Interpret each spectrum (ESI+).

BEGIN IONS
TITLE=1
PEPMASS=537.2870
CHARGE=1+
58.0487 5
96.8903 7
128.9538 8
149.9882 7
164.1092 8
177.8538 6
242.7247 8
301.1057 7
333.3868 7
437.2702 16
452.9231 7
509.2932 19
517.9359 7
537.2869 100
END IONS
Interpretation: Ion formula probably C33H37N4O3+. This scan alone may not settle the call. Eluted at 6.6 min.

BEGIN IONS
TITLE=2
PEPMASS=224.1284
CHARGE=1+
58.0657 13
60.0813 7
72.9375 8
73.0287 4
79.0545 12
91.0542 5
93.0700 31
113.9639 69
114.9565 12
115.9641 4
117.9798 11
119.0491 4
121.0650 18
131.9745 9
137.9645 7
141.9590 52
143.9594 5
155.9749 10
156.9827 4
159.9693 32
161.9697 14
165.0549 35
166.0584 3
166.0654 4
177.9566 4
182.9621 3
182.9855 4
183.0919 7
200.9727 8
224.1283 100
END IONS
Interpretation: The ion is C12H18NO3+. This scan alone may not settle the call. Eluted at 6.6 min.

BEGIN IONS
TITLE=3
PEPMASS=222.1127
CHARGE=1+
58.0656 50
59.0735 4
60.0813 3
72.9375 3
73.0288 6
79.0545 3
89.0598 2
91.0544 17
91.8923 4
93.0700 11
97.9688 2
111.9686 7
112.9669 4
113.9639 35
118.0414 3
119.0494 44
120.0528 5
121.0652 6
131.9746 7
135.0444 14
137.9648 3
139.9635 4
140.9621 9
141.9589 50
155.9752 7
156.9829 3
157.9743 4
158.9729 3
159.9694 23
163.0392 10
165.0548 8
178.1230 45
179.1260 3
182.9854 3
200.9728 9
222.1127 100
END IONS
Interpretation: Ion formula probably C12H16NO3+. Eluted at 6.6 min.
Peak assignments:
58.0656 C3H8N+
60.0813 C3H10N+
73.0288 C3H5O2+
79.0545 C6H7+
91.0544 C7H7+
93.0700 C7H9+
119.0494 C8H7O+
121.0652 C8H9O+
135.0444 C8H7O2+ (loss of C4H9NO)
163.0392 C9H7O3+ (loss of C3H9N)
165.0548 C9H9O3+ (loss of C3H7N)
178.1230 C11H16NO+ (loss of CO2)
222.1127 precursor

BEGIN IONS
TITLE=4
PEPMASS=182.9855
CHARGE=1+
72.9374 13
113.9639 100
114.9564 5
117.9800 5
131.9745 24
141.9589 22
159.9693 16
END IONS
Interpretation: Likely inorganic or metal-containing ion. Eluted at 6.6 min.

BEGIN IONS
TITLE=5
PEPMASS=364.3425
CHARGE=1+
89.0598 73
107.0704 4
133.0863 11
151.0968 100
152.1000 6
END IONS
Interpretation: [M+NH4]+ of C20H42O4; a weak lead is 2-[2-(2-tetradecoxyethoxy)ethoxy]ethanol, CCCCCCCCCCCCCCOCCOCCOCCO or something close to it. Likely class: Organooxygen compounds. Eluted at 6.7 min.
Peak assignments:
107.0704 C4H11O3+
151.0968 C6H15O4+
Chance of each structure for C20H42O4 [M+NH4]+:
2-[2-(2-tetradecoxyethoxy)ethoxy]ethanol, CCCCCCCCCCCCCCOCCOCCOCCO 0.59
not listed 0.41

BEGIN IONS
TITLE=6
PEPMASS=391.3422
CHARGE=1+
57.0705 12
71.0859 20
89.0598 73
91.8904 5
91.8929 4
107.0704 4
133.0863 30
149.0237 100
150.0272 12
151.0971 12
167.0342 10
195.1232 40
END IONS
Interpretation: The ion is C22H47O5+. Likely class: Organooxygen compounds. Eluted at 6.7 min.
Peak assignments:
57.0705 C4H9+
71.0859 C5H11+
107.0704 C4H11O3+
151.0971 C6H15O4+
195.1232 C8H19O5+

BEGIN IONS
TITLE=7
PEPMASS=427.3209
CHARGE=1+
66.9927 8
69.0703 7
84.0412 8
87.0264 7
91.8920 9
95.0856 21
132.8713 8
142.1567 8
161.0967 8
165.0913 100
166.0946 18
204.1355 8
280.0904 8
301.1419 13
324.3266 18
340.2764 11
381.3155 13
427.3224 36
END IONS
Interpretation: C28H43O3+; most likely C28H42O3 as [M+H]+. No structure assigned. Eluted at 6.7 min.
Peak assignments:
69.0703 C5H9+
95.0856 C7H11+
161.0967 C11H13O+
165.0913 C10H13O2+
340.2764 C24H36O+•
381.3155 C27H41O+ (loss of CH2O2)
427.3224 precursor
Chance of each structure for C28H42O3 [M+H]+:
CC(C)=CCCC(C)=CCCC(C)=CCCC(C)(O)CCC1=CC(=O)C(C)=C(C)C1=O 0.35
CC(C)=CCCC(C)=CCCC(C)=CCCC(C)(O)CCC1=C(C)C(=O)C=C(C)C1=O 0.20
CCC(C)=CCCC(C)=CCCC(C)=CCC(C)(O)CCC1=C(C)C(=O)C(C)=CC1=O 0.08
CCC(C)=CCCC(C)=CCCC(C)=CCC(C)(O)CCC1=CC(=O)C(C)=C(C)C1=O 0.07
not listed 0.30

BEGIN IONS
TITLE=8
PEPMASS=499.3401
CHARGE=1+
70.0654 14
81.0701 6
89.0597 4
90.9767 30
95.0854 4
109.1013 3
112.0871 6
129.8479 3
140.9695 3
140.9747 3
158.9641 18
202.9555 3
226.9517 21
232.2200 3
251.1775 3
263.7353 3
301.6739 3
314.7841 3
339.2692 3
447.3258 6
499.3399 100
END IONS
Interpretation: Small ions: 112.0871 C5H10N3+, 109.1013 C8H13+, 95.0854 C7H11+, 89.0597 C4H9O2+, 81.0701 C6H9+, 70.0654 C4H8N+. Possible markers: 70.0654 (proline immonium). No formula scored well. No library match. Eluted at 6.7 min.

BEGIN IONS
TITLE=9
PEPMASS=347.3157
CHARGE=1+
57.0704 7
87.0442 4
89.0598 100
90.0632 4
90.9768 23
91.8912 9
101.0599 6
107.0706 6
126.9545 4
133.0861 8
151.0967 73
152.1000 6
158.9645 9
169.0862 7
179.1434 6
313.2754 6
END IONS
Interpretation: [M+H]+ of C20H42O4; probably 2-[2-(2-tetradecoxyethoxy)ethoxy]ethanol, CCCCCCCCCCCCCCOCCOCCOCCO or a near isomer. Likely class: Organooxygen compounds. Eluted at 6.7 min.
Peak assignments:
57.0704 C4H9+
87.0442 C4H7O2+
101.0599 C5H9O2+
107.0706 C4H11O3+
151.0967 C6H15O4+
179.1434 C12H19O+
313.2754 C19H37O3+ (loss of CH6O)
Chance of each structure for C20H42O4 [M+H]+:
2-[2-(2-tetradecoxyethoxy)ethoxy]ethanol, CCCCCCCCCCCCCCOCCOCCOCCO 0.71
not listed 0.29

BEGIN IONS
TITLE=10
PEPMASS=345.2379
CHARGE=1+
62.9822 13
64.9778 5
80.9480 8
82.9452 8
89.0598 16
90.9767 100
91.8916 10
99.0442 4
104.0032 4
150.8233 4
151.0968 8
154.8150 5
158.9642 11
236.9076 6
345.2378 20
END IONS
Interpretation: Small ions: 151.0968 C6H15O4+, 89.0598 C4H9O2+. Possible markers: 89.0598 (polyethylene glycol unit). No formula scored well. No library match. Eluted at 6.7 min.

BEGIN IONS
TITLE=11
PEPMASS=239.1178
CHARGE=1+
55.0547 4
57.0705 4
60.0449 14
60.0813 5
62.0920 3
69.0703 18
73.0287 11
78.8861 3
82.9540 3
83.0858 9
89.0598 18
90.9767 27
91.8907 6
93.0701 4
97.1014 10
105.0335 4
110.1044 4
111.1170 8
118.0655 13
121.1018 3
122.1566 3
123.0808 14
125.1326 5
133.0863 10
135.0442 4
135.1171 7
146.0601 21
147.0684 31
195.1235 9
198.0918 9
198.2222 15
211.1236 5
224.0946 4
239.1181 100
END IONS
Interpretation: Ion formula probably C15H15N2O+. This spectrum alone may not be enough to confirm it. Eluted at 6.7 min.

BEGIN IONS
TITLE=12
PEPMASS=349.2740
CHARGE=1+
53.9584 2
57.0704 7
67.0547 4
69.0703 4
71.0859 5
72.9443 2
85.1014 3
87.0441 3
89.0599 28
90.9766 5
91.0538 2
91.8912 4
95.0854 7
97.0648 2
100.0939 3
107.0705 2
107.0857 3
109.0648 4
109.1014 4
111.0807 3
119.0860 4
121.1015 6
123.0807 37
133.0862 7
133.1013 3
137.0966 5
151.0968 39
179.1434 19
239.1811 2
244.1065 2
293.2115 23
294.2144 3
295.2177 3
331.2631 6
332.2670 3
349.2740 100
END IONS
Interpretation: C22H37O3+; most likely C22H36O3 as [M+H]+. No structure assigned. Eluted at 6.7 min.
Peak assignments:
57.0704 C4H9+
67.0547 C5H7+
69.0703 C5H9+
71.0859 C5H11+
85.1014 C6H13+
87.0441 C4H7O2+
91.0538 C7H7+
95.0854 C7H11+
97.0648 C6H9O+
107.0705 C4H11O3+
107.0857 C8H11+
109.0648 C7H9O+
109.1014 C8H13+
111.0807 C7H11O+
119.0860 C9H11+
121.1015 C9H13+
123.0807 C8H11O+
133.1013 C10H13+
137.0966 C9H13O+
179.1434 C12H19O+
293.2115 C18H29O3+ (loss of C4H8)
331.2631 C22H35O2+ (loss of H2O)
349.2740 precursor
Chance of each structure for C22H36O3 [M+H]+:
12,15-Epoxy-13,14-dimethyleicosa-10,12,14-trienoic acid, CCCCCc1oc(C=CCCCCCCCCC(=O)O)c(C)c1C 0.29
not listed 0.71

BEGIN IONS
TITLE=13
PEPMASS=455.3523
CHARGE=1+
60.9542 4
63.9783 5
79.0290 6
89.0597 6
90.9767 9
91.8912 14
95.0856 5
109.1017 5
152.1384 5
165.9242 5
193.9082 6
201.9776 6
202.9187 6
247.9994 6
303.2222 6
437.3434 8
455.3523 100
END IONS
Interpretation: Ion formula probably C30H47O3+. Eluted at 6.7 min.

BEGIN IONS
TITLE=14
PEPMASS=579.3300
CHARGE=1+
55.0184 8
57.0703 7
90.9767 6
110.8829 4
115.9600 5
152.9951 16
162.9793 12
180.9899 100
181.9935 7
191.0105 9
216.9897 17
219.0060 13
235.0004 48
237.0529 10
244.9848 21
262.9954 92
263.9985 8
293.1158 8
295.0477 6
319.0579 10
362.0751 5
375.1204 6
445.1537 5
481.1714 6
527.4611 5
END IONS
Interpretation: C28H52O10P+; most likely C28H51O10P as [M+H]+. No structure assigned. Eluted at 6.7 min.
Peak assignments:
55.0184 C3H3O+
57.0703 C4H9+
152.9951 C3H6O5P+
162.9793 C4H4O5P+
180.9899 C4H6O6P+
191.0105 C6H8O5P+
216.9897 C7H6O6P+
219.0060 C7H8O6P+
235.0004 C7H8O7P+
237.0529 C8H14O6P+
244.9848 C8H6O7P+
262.9954 C8H8O8P+
293.1158 C12H22O6P+
Chance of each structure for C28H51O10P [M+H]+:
CCCCOC(=O)CC(C(=O)OCCCC)P(=O)(OCCCC)C(CC(=O)OCCCC)C(=O)OCCCC (in silico) 0.18
not listed 0.82

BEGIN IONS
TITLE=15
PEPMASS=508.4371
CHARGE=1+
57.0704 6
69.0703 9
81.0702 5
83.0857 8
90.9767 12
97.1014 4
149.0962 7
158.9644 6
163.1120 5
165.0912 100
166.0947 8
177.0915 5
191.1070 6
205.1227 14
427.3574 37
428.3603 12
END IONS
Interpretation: C31H58NO4+; most likely C31H54O4 as [M+NH4]+. No structure assigned. Eluted at 6.8 min.
Peak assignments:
57.0704 C4H9+
69.0703 C5H9+
81.0702 C6H9+
83.0857 C6H11+
97.1014 C7H13+
149.0962 C10H13O+
163.1120 C11H15O+
165.0912 C10H13O2+
177.0915 C11H13O2+
191.1070 C12H15O2+
205.1227 C13H17O2+
427.3574 C29H47O2+ (loss of C2H11NO2)

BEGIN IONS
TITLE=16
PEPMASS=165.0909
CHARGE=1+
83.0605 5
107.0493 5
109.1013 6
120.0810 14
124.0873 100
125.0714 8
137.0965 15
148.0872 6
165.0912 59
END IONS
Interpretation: Neutral losses: CO to 137.0965. Small ions: 148.0872 C8H10N3+, 137.0965 C9H13O+, 125.0714 C6H9N2O+, 124.0873 C6H10N3+, 120.0810 C8H10N+, 109.1013 C8H13+, 107.0493 C7H7O+. No formula scored well. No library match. Eluted at 6.8 min.

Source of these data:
Organism or sample type: Homo sapiens
MS platform: Q Exactive
Study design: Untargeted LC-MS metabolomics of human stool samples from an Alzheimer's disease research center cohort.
Material: stool
Project: U19 Stanford ADRC Samples
